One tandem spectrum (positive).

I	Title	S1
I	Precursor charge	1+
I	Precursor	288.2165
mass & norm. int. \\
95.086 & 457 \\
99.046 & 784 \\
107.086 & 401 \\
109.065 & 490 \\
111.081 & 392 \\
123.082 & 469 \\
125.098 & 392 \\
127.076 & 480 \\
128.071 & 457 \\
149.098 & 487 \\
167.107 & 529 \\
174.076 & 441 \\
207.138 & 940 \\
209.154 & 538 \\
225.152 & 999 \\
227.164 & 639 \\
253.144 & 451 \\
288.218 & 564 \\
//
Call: Best ion formula, uncertain: C15H30NO4+. Eluted at 2.7 min.

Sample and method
Organism or sample type: Homo sapiens
Mass spectrometer: Q Exactive
Preparation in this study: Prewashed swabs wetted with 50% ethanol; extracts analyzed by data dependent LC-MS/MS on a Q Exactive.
Extract: 50% ethanol swab
Material: skin and surface swab
Title: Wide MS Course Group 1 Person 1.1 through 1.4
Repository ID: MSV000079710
